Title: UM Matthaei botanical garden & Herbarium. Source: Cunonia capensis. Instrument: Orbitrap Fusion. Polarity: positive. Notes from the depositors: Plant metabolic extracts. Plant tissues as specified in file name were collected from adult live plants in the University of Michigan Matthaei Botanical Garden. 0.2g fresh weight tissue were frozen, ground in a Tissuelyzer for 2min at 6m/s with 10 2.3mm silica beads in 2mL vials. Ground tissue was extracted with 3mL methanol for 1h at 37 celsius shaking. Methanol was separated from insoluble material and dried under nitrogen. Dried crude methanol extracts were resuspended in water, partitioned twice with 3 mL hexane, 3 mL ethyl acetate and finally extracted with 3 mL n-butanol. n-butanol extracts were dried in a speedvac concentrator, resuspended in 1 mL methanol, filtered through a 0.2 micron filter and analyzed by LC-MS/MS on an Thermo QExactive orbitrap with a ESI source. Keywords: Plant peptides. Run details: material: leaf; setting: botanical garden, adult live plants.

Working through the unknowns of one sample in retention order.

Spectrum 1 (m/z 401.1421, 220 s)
239.0884; 3 <C10H16NaO5+>
339.1415; 50 <C15H24NaO7+ loss of CH2O3>
355.1360; 32 <C15H24NaO8+ loss of CH2O2>
383.1312; 69 <C16H24NaO9+ loss of H2O>
401.1415; 100 <C16H26NaO10+ precursor>
-> Tentative composition C16H26NaO10+.

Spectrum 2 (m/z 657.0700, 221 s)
167.0325; 7 <C6H8NaO4+>
299.0183; 9
343.0058; 18 <C14H8NaO9+>
361.0166; 65 <C14H10NaO10+>
403.0260; 18
459.0505; 4
487.0486; 100
657.0702; 23 <C27H22NaO18+ precursor>
-> Likely Corilagin, O=C(OC1OC2COC(=O)c3cc(O)c(O)c(O)c3-c3c(cc(O)c(O)c3O)C(=O)OC(C2O)C1O)c1cc(O)c(O)c(O)c1 or a close isomer (C27H22O18, [M+Na]+). Class: Tannins.
Ranked candidates for C27H22O18 [M+Na]+: Corilagin, O=C(OC1OC2COC(=O)c3cc(O)c(O)c(O)c3-c3c(cc(O)c(O)c3O)C(=O)OC(C2O)C1O)c1cc(O)c(O)c(O)c1 (38%); Strictinin, O=C(OC1OC2COC(=O)c3cc(O)c(O)c(O)c3-c3c(cc(O)c(O)c3O)C(=O)OC2C(O)C1O)c1cc(O)c(O)c(O)c1 (10%); O=C(OC(C(=O)CO)C1OC(=O)c2cc(O)c(O)c(O)c2-c2c(cc(O)c(O)c2O)C(=O)OCC1O)c1cc(O)c(O)c(O)c1 (4%); Hippomannin A, O=CC(OC(=O)c1cc(O)c(O)c(O)c1)C(O)C1OC(=O)c2cc(O)c(O)c(O)c2-c2c(cc(O)c(O)c2O)C(=O)OCC1O (3%); not listed (45%)

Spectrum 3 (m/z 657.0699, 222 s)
167.0311; 9 <C6H8NaO4+>
299.0154; 8 <C13H8NaO7+>
343.0065; 13 <C14H8NaO9+>
361.0162; 65 <C14H10NaO10+>
403.0279; 19
487.0483; 100 <C20H16NaO13+>
657.0689; 21 <C27H22NaO18+ precursor>
-> Likely Corilagin, O=C(OC1OC2COC(=O)c3cc(O)c(O)c(O)c3-c3c(cc(O)c(O)c3O)C(=O)OC(C2O)C1O)c1cc(O)c(O)c(O)c1 or a close isomer (C27H22O18, [M+Na]+). Class: Tannins.
Ranked candidates for C27H22O18 [M+Na]+: Corilagin, O=C(OC1OC2COC(=O)c3cc(O)c(O)c(O)c3-c3c(cc(O)c(O)c3O)C(=O)OC(C2O)C1O)c1cc(O)c(O)c(O)c1 (38%); Strictinin, O=C(OC1OC2COC(=O)c3cc(O)c(O)c(O)c3-c3c(cc(O)c(O)c3O)C(=O)OC2C(O)C1O)c1cc(O)c(O)c(O)c1 (10%); O=C(OC(C(=O)CO)C1OC(=O)c2cc(O)c(O)c(O)c2-c2c(cc(O)c(O)c2O)C(=O)OCC1O)c1cc(O)c(O)c(O)c1 (4%); Hippomannin A, O=CC(OC(=O)c1cc(O)c(O)c(O)c1)C(O)C1OC(=O)c2cc(O)c(O)c(O)c2-c2c(cc(O)c(O)c2O)C(=O)OCC1O (3%); not listed (45%)

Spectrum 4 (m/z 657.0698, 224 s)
167.0309; 7 <C6H8NaO4+>
299.0184; 8
343.0068; 15 <C14H8NaO9+>
361.0161; 61 <C14H10NaO10+>
403.0269; 19 <C16H12NaO11+>
487.0483; 100 <C20H16NaO13+>
657.0695; 21 <C27H22NaO18+ precursor>
-> Likely Corilagin, O=C(OC1OC2COC(=O)c3cc(O)c(O)c(O)c3-c3c(cc(O)c(O)c3O)C(=O)OC(C2O)C1O)c1cc(O)c(O)c(O)c1 or a close isomer (C27H22O18, [M+Na]+). Class: Tannins.
Ranked candidates for C27H22O18 [M+Na]+: Corilagin, O=C(OC1OC2COC(=O)c3cc(O)c(O)c(O)c3-c3c(cc(O)c(O)c3O)C(=O)OC(C2O)C1O)c1cc(O)c(O)c(O)c1 (38%); Strictinin, O=C(OC1OC2COC(=O)c3cc(O)c(O)c(O)c3-c3c(cc(O)c(O)c3O)C(=O)OC2C(O)C1O)c1cc(O)c(O)c(O)c1 (10%); O=C(OC(C(=O)CO)C1OC(=O)c2cc(O)c(O)c(O)c2-c2c(cc(O)c(O)c2O)C(=O)OCC1O)c1cc(O)c(O)c(O)c1 (4%); Hippomannin A, O=CC(OC(=O)c1cc(O)c(O)c(O)c1)C(O)C1OC(=O)c2cc(O)c(O)c(O)c2-c2c(cc(O)c(O)c2O)C(=O)OCC1O (3%); not listed (45%)

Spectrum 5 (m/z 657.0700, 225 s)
167.0321; 10 <C6H8NaO4+>
299.0159; 8 <C13H8NaO7+>
343.0068; 15 <C14H8NaO9+>
361.0165; 56 <C14H10NaO10+>
361.0608; 3
403.0280; 16
487.0482; 100 <C20H16NaO13+>
657.0694; 20 <C27H22NaO18+ precursor>
-> Likely Corilagin, O=C(OC1OC2COC(=O)c3cc(O)c(O)c(O)c3-c3c(cc(O)c(O)c3O)C(=O)OC(C2O)C1O)c1cc(O)c(O)c(O)c1 or a close isomer (C27H22O18, [M+Na]+). Class: Tannins.
Ranked candidates for C27H22O18 [M+Na]+: Corilagin, O=C(OC1OC2COC(=O)c3cc(O)c(O)c(O)c3-c3c(cc(O)c(O)c3O)C(=O)OC(C2O)C1O)c1cc(O)c(O)c(O)c1 (38%); Strictinin, O=C(OC1OC2COC(=O)c3cc(O)c(O)c(O)c3-c3c(cc(O)c(O)c3O)C(=O)OC2C(O)C1O)c1cc(O)c(O)c(O)c1 (10%); O=C(OC(C(=O)CO)C1OC(=O)c2cc(O)c(O)c(O)c2-c2c(cc(O)c(O)c2O)C(=O)OCC1O)c1cc(O)c(O)c(O)c1 (4%); Hippomannin A, O=CC(OC(=O)c1cc(O)c(O)c(O)c1)C(O)C1OC(=O)c2cc(O)c(O)c(O)c2-c2c(cc(O)c(O)c2O)C(=O)OCC1O (3%); not listed (45%)

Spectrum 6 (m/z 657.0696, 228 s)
167.0315; 7 <C6H8NaO4+>
299.0163; 8 <C13H8NaO7+>
343.0058; 14 <C14H8NaO9+>
361.0166; 61 <C14H10NaO10+>
403.0271; 19 <C16H12NaO11+>
487.0486; 100
657.0715; 19 <C27H22NaO18+ precursor>
-> Likely Corilagin, O=C(OC1OC2COC(=O)c3cc(O)c(O)c(O)c3-c3c(cc(O)c(O)c3O)C(=O)OC(C2O)C1O)c1cc(O)c(O)c(O)c1 or a close isomer (C27H22O18, [M+Na]+).
Ranked candidates for C27H22O18 [M+Na]+: Corilagin, O=C(OC1OC2COC(=O)c3cc(O)c(O)c(O)c3-c3c(cc(O)c(O)c3O)C(=O)OC(C2O)C1O)c1cc(O)c(O)c(O)c1 (38%); Strictinin, O=C(OC1OC2COC(=O)c3cc(O)c(O)c(O)c3-c3c(cc(O)c(O)c3O)C(=O)OC2C(O)C1O)c1cc(O)c(O)c(O)c1 (10%); O=C(OC(C(=O)CO)C1OC(=O)c2cc(O)c(O)c(O)c2-c2c(cc(O)c(O)c2O)C(=O)OCC1O)c1cc(O)c(O)c(O)c1 (4%); Hippomannin A, O=CC(OC(=O)c1cc(O)c(O)c(O)c1)C(O)C1OC(=O)c2cc(O)c(O)c(O)c2-c2c(cc(O)c(O)c2O)C(=O)OCC1O (3%); not listed (45%)

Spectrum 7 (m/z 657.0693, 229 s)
167.0313; 9 <C6H8NaO4+>
299.0168; 7 <C13H8NaO7+>
343.0063; 13 <C14H8NaO9+>
361.0164; 73 <C14H10NaO10+>
403.0266; 22 <C16H12NaO11+>
459.0549; 3
487.0484; 100 <C20H16NaO13+>
657.0709; 18 <C27H22NaO18+ precursor>
-> Likely Corilagin, O=C(OC1OC2COC(=O)c3cc(O)c(O)c(O)c3-c3c(cc(O)c(O)c3O)C(=O)OC(C2O)C1O)c1cc(O)c(O)c(O)c1 or a close isomer (C27H22O18, [M+Na]+).
Ranked candidates for C27H22O18 [M+Na]+: Corilagin, O=C(OC1OC2COC(=O)c3cc(O)c(O)c(O)c3-c3c(cc(O)c(O)c3O)C(=O)OC(C2O)C1O)c1cc(O)c(O)c(O)c1 (38%); Strictinin, O=C(OC1OC2COC(=O)c3cc(O)c(O)c(O)c3-c3c(cc(O)c(O)c3O)C(=O)OC2C(O)C1O)c1cc(O)c(O)c(O)c1 (10%); O=C(OC(C(=O)CO)C1OC(=O)c2cc(O)c(O)c(O)c2-c2c(cc(O)c(O)c2O)C(=O)OCC1O)c1cc(O)c(O)c(O)c1 (4%); Hippomannin A, O=CC(OC(=O)c1cc(O)c(O)c(O)c1)C(O)C1OC(=O)c2cc(O)c(O)c(O)c2-c2c(cc(O)c(O)c2O)C(=O)OCC1O (3%); not listed (45%)

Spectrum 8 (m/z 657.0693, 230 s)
167.0314; 8 <C6H8NaO4+>
299.0166; 7 <C13H8NaO7+>
343.0058; 15 <C14H8NaO9+>
361.0165; 69 <C14H10NaO10+>
403.0271; 19 <C16H12NaO11+>
487.0483; 100 <C20H16NaO13+>
657.0707; 20 <C27H22NaO18+ precursor>
-> Likely Corilagin, O=C(OC1OC2COC(=O)c3cc(O)c(O)c(O)c3-c3c(cc(O)c(O)c3O)C(=O)OC(C2O)C1O)c1cc(O)c(O)c(O)c1 or a close isomer (C27H22O18, [M+Na]+). Class: Tannins.
Ranked candidates for C27H22O18 [M+Na]+: Corilagin, O=C(OC1OC2COC(=O)c3cc(O)c(O)c(O)c3-c3c(cc(O)c(O)c3O)C(=O)OC(C2O)C1O)c1cc(O)c(O)c(O)c1 (38%); Strictinin, O=C(OC1OC2COC(=O)c3cc(O)c(O)c(O)c3-c3c(cc(O)c(O)c3O)C(=O)OC2C(O)C1O)c1cc(O)c(O)c(O)c1 (10%); O=C(OC(C(=O)CO)C1OC(=O)c2cc(O)c(O)c(O)c2-c2c(cc(O)c(O)c2O)C(=O)OCC1O)c1cc(O)c(O)c(O)c1 (4%); Hippomannin A, O=CC(OC(=O)c1cc(O)c(O)c(O)c1)C(O)C1OC(=O)c2cc(O)c(O)c(O)c2-c2c(cc(O)c(O)c2O)C(=O)OCC1O (3%); not listed (45%)
